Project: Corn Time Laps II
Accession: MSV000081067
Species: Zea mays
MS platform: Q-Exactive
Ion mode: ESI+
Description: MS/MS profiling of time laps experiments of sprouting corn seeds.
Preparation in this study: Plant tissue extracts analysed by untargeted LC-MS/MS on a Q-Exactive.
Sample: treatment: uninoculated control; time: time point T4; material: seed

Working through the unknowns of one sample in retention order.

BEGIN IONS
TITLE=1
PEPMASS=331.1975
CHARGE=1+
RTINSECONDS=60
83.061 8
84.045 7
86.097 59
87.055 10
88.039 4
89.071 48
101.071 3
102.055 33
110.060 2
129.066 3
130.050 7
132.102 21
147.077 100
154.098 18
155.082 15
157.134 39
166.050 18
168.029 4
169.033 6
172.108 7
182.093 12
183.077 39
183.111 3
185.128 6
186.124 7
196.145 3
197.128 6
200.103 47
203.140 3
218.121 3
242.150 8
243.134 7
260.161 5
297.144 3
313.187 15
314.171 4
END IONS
Ion C14H27N4O5+, likely [M+H]+ of C14H26N4O5; structure open. Class: Polypeptides. This scan alone may not settle the call.
Assigned peaks: 313.187 C14H25N4O4+ (loss of H2O); 260.161 C11H22N3O4+ (loss of C3H5NO); 243.134 C11H19N2O4+ (loss of C3H8N2O); 242.150 C11H20N3O3+ (loss of C3H7NO2); 200.103 C8H14N3O3+ (loss of C6H13NO2); 197.128 C10H17N2O2+ (loss of C4H10N2O3); 186.124 C8H16N3O2+ (loss of C6H11NO3); 185.128 C9H17N2O2+ (loss of C5H10N2O3); 183.077 C8H11N2O3+ (loss of C6H16N2O2); 182.093 C8H12N3O2+ (loss of C6H15NO3); 172.108 C7H14N3O2+ (loss of C7H13NO3); 168.029 C7H6NO4+ (loss of C7H21N3O); 166.050 C8H8NO3+ (loss of C6H19N3O2); 157.134 C8H17N2O+ (loss of C6H10N2O4); 155.082 C7H11N2O2+ (loss of C7H16N2O3); 154.098 C7H12N3O+ (loss of C7H15NO4); 147.077 C5H11N2O3+ (loss of C9H16N2O2); 132.102 C6H14NO2+ (loss of C8H13N3O3); 130.050 C5H8NO3+; 102.055 C4H8NO2+; 89.071 C3H9N2O+; 88.039 C3H6NO2+; 87.055 C3H7N2O+; 86.097 C5H12N+; 84.045 C4H6NO+; 83.061 C4H7N2+

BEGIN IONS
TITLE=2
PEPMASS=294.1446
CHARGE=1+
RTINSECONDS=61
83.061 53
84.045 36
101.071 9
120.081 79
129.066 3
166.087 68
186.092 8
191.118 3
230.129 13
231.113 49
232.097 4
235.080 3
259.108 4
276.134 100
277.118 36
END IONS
Tentatively Gln-Phe, NC(=O)CCC(N)C(=O)NC(Cc1ccccc1)C(=O)O or a related isomer (C14H19N3O4, [M+H]+). Class: Carboxylic acids and derivatives.
Assigned peaks: 277.118 C14H17N2O4+ (loss of NH3); 276.134 C14H18N3O3+ (loss of H2O); 259.108 C14H15N2O3+ (loss of H2O + NH3); 231.113 C13H15N2O2+ (loss of CH5NO2); 230.129 C13H16N3O+ (loss of CH2O2 + H2O); 186.092 C12H12NO+ (loss of C2H8N2O3); 166.087 C9H12NO2+ (loss of C5H8N2O2); 120.081 C8H10N+ (loss of C6H10N2O4); 101.071 C4H9N2O+ (loss of C10H11NO3); 84.045 C4H6NO+; 83.061 C4H7N2+
Chance of each structure for C14H19N3O4 [M+H]+: 69% Gln-Phe, NC(=O)CCC(N)C(=O)NC(Cc1ccccc1)C(=O)O; 31% other

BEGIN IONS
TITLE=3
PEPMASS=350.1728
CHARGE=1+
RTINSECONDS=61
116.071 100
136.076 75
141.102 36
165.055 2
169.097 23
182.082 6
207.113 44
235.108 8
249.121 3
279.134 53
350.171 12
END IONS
Likely Ala-Tyr-Pro, CC(N)C(=O)NC(Cc1ccc(O)cc1)C(=O)N1CCCC1C(=O)O or a close isomer (C17H23N3O5, [M+H]+). Class: Carboxylic acids and derivatives.
Assigned peaks: 350.171 C17H24N3O5+ precursor; 279.134 C14H19N2O4+ (loss of C3H5NO); 235.108 C12H15N2O3+ (loss of C5H9NO2); 207.113 C11H15N2O2+ (loss of C6H9NO3); 182.082 C9H12NO3+ (loss of C8H12N2O2); 169.097 C8H13N2O2+ (loss of C9H11NO3); 141.102 C7H13N2O+; 136.076 C8H10NO+; 116.071 C5H10NO2+
Chance of each structure for C17H23N3O5 [M+H]+: 71% Ala-Tyr-Pro, CC(N)C(=O)NC(Cc1ccc(O)cc1)C(=O)N1CCCC1C(=O)O; 29% other

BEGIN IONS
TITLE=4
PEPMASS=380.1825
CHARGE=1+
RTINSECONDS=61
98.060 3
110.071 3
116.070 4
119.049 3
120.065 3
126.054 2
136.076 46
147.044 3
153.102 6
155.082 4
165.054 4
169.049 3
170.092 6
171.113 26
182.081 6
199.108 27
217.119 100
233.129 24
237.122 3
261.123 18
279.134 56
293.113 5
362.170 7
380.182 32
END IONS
Likely Tyr-Pro-Thr, CC(O)C(NC(=O)C1CCCN1C(=O)C(N)Cc1ccc(O)cc1)C(=O)O or a close isomer (C18H25N3O6, [M+H]+).
Assigned peaks: 380.182 C18H26N3O6+ precursor; 362.170 C18H24N3O5+ (loss of H2O); 293.113 C14H17N2O5+ (loss of C4H9NO); 279.134 C14H19N2O4+ (loss of C4H7NO2); 261.123 C14H17N2O3+ (loss of C4H9NO3); 233.129 C13H17N2O2+ (loss of C5H9NO4); 217.119 C9H17N2O4+ (loss of C9H9NO2); 199.108 C9H15N2O3+ (loss of C9H11NO3); 182.081 C9H12NO3+ (loss of C9H14N2O3); 171.113 C8H15N2O2+; 170.092 C7H12N3O2+; 155.082 C7H11N2O2+; 153.102 C8H13N2O+; 136.076 C8H10NO+
Chance of each structure for C18H25N3O6 [M+H]+: 73% Tyr-Pro-Thr, CC(O)C(NC(=O)C1CCCN1C(=O)C(N)Cc1ccc(O)cc1)C(=O)O; 27% other

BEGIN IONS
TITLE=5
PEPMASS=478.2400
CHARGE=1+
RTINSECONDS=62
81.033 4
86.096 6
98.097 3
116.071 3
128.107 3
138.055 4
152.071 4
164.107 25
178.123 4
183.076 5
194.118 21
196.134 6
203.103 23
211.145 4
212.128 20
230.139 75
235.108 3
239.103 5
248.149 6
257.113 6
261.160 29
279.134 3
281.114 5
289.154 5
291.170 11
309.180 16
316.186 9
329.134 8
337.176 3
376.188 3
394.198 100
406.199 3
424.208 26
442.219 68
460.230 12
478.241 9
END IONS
Neutral losses: H2O to 460.230, 2 H2O to 442.219, 3 H2O to 424.208. Low-mass fragments fit 164.107 C10H14NO+, 86.096 C5H12N+. Candidate ion formulas, none certain: C20H36N3O10+ 0.26.

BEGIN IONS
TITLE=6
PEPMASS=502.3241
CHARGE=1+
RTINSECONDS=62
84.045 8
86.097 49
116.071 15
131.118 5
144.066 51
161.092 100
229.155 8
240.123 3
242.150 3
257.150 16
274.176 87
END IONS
Best ion formula, uncertain: C23H44N5O7+.
Assigned peaks: 274.176 C12H24N3O4+; 257.150 C12H21N2O4+; 229.155 C11H21N2O3+; 161.092 C6H13N2O3+; 144.066 C6H10NO3+; 131.118 C6H15N2O+; 116.071 C5H10NO2+; 86.097 C5H12N+; 84.045 C4H6NO+

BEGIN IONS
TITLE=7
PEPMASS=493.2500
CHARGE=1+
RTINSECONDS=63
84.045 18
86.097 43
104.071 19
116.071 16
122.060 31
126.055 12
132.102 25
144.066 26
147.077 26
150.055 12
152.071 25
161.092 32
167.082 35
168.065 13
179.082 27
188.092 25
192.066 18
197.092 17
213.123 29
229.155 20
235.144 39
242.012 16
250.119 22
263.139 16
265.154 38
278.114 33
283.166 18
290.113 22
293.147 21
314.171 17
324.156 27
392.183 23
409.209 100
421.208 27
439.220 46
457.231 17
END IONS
Best ion formula, uncertain: C20H37N4O10+. This scan alone may not settle the call.
Assigned peaks: 457.231 C20H33N4O8+ (loss of 2 H2O); 439.220 C20H31N4O7+ (loss of 3 H2O); 392.183 C19H26N3O6+ (loss of CH11NO4); 324.156 C17H24O6+•; 314.171 C14H24N3O5+ (loss of C6H13NO5); 283.166 C14H23N2O4+; 265.154 C14H21N2O3+; 263.139 C14H19N2O3+; 250.119 C12H16N3O3+; 235.144 C13H19N2O2+; 229.155 C11H21N2O3+; 213.123 C10H17N2O3+; 197.092 C9H13N2O3+; 192.066 C10H10NO3+; 188.092 C8H14NO4+; 179.082 C9H11N2O2+; 168.065 C8H10NO3+; 167.082 C8H11N2O2+; 161.092 C6H13N2O3+; 152.071 C8H10NO2+; 150.055 C8H8NO2+; 147.077 C5H11N2O3+; 144.066 C6H10NO3+; 132.102 C6H14NO2+; 126.055 C6H8NO2+; 122.060 C7H8NO+; 116.071 C5H10NO2+; 104.071 C4H10NO2+; 86.097 C5H12N+; 84.045 C4H6NO+

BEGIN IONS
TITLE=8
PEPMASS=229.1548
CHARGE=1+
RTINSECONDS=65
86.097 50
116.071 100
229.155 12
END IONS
Ion C11H21N2O3+, likely [M+H]+ of C11H20N2O3; structure open. Class: Carboxylic acids and derivatives.
Assigned peaks: 229.155 C11H21N2O3+ precursor; 116.071 C5H10NO2+ (loss of C6H11NO); 86.097 C5H12N+ (loss of C6H9NO3)
Chance of each structure for C11H20N2O3 [M+H]+: 29% H-Ile-Pro-OH, CCC(C)C(N)C(=O)N1CCCC1C(=O)O; 17% Leucylproline, CC(C)CC(N)C(=O)N1CCCC1C(=O)O; 54% other

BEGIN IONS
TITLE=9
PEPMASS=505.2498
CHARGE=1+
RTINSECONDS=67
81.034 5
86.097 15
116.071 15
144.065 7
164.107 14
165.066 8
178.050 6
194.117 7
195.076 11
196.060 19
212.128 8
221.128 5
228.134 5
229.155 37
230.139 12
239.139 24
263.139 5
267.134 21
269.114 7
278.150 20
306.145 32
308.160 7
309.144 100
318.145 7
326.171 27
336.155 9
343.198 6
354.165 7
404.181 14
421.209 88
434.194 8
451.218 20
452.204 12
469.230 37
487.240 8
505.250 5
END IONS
Best ion formula, uncertain: C21H37N4O10+.
Assigned peaks: 505.250 C21H37N4O10+ precursor; 487.240 C21H35N4O9+ (loss of H2O); 469.230 C21H33N4O8+ (loss of 2 H2O); 452.204 C21H30N3O8+ (loss of 2 H2O + NH3); 451.218 C21H31N4O7+ (loss of 3 H2O); 434.194 C21H28N3O7+ (loss of H9NO3); 404.181 C20H26N3O6+ (loss of CH11NO4); 354.165 C16H24N3O6+ (loss of C5H13NO4); 343.198 C15H27N4O5+ (loss of C6H10O5); 326.171 C15H24N3O5+ (loss of C6H13NO5); 309.144 C15H21N2O5+ (loss of C6H16N2O5); 308.160 C15H22N3O4+ (loss of C6H15NO6); 306.145 C17H22O5+•; 278.150 C14H20N3O3+; 269.114 C12H17N2O5+; 267.134 C13H19N2O4+; 263.139 C14H19N2O3+; 239.139 C12H19N2O3+; 230.139 C11H20NO4+; 229.155 C11H21N2O3+; 228.134 C10H18N3O3+; 221.128 C12H17N2O2+; 212.128 C11H18NO3+; 196.060 C9H10NO4+; 195.076 C9H11N2O3+; 194.117 C11H16NO2+; 178.050 C9H8NO3+; 165.066 C8H9N2O2+; 164.107 C10H14NO+; 144.065 C6H10NO3+; 116.071 C5H10NO2+; 86.097 C5H12N+; 81.034 C5H5O+

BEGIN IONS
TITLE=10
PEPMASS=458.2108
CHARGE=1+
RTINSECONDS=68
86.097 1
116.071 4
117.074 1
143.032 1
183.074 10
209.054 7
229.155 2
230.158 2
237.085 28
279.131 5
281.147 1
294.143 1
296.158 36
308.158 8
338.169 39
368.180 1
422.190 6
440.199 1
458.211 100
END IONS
Best ion formula, uncertain: C18H33N3NaO9+.
Assigned peaks: 458.211 C18H33N3NaO9+ precursor; 338.169 C14H25N3NaO5+ (loss of C4H8O4); 308.158 C13H23N3NaO4+ (loss of C5H10O5); 296.158 C12H23N3NaO4+ (loss of C6H10O5); 279.131 C12H20N2NaO4+ (loss of C6H13NO5); 237.085 C9H14N2NaO4+; 229.155 C11H21N2O3+; 209.054 C7H10N2NaO4+; 183.074 C6H12N2NaO3+; 116.071 C5H10NO2+

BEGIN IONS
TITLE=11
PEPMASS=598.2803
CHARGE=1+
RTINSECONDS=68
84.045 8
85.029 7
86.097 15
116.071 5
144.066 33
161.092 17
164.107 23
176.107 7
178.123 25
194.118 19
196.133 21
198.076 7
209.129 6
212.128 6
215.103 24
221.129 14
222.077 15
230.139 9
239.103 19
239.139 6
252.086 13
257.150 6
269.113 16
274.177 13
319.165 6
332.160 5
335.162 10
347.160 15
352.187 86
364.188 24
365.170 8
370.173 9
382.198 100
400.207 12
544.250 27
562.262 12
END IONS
Neutral losses: 2 H2O to 562.262, 3 H2O to 544.250, C12H20O10 to 274.177. Low-mass fragments fit 161.092 C6H13N2O3+, 144.066 C6H10NO3+, 116.071 C5H10NO2+, 86.097 C5H12N+, 85.029 C4H5O2+, 84.045 C4H6NO+.

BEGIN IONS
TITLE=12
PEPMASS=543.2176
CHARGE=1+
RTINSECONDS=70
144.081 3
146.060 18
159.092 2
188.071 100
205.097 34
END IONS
Candidate ion formulas, none certain: C24H35N2O12+ 0.26.

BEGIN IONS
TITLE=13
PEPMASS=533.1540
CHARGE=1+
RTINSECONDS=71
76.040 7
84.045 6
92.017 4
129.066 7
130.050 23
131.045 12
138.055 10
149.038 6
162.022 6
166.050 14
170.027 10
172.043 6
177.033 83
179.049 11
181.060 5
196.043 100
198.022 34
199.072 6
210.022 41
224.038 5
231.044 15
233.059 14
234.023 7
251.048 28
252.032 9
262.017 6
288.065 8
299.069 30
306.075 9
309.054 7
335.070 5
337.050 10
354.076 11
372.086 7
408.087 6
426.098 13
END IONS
Ion C20H29N4O11S+, likely [M+H]+ of C20H28N4O11S; structure open. Class: Carboxylic acids and derivatives.
Assigned peaks: 426.098 C17H20N3O8S+ (loss of C3H9NO3); 408.087 C17H18N3O7S+ (loss of C3H11NO4); 372.086 C14H18N3O7S+ (loss of C6H11NO4); 354.076 C14H16N3O6S+ (loss of C6H13NO5); 335.070 C15H15N2O5S+ (loss of C5H14N2O6); 309.054 C13H13N2O5S+; 299.069 C12H15N2O5S+; 262.017 C12H8NO4S+; 234.023 C11H8NO3S+; 224.038 C10H10NO3S+; 210.022 C9H8NO3S+; 199.072 C8H11N2O4+; 198.022 C8H8NO3S+; 196.043 C9H10NO2S+; 181.060 C8H9N2O3+; 172.043 C7H10NO2S+; 170.027 C7H8NO2S+; 166.050 C8H8NO3+; 162.022 C5H8NO3S+; 138.055 C7H8NO2+; 131.045 C4H7N2O3+; 130.050 C5H8NO3+; 129.066 C5H9N2O2+; 92.017 C2H6NOS+; 84.045 C4H6NO+; 76.040 C2H6NO2+

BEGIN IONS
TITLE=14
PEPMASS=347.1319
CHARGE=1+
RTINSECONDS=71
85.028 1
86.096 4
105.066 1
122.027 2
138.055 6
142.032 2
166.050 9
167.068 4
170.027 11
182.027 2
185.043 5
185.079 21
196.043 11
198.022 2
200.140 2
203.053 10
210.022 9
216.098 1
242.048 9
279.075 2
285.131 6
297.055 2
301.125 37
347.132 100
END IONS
Neutral losses: CH2O2 to 301.125, C6H10O5 to 185.079, C6H12O6 to 167.068. Low-mass fragments fit 86.096 C5H12N+.

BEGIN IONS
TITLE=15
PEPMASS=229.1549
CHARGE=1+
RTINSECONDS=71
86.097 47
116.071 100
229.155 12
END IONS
Ion C11H21N2O3+, likely [M+H]+ of C11H20N2O3; structure open. Class: Carboxylic acids and derivatives.
Assigned peaks: 229.155 C11H21N2O3+ precursor; 116.071 C5H10NO2+ (loss of C6H11NO); 86.097 C5H12N+ (loss of C6H9NO3)
Chance of each structure for C11H20N2O3 [M+H]+: 29% H-Ile-Pro-OH, CCC(C)C(N)C(=O)N1CCCC1C(=O)O; 17% Leucylproline, CC(C)CC(N)C(=O)N1CCCC1C(=O)O; 54% other

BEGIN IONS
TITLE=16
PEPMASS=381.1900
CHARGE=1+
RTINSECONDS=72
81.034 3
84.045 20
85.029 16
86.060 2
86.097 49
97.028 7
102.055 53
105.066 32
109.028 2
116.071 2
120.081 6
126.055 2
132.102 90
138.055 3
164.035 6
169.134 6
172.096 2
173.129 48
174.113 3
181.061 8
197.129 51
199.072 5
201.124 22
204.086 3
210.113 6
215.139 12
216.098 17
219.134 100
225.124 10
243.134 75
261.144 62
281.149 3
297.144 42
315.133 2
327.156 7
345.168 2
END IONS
Low-mass fragments fit 120.081 C8H10N+, 105.066 C3H9N2O2+, 102.055 C4H8NO2+, 86.097 C5H12N+, 85.029 C4H5O2+, 84.045 C4H6NO+.
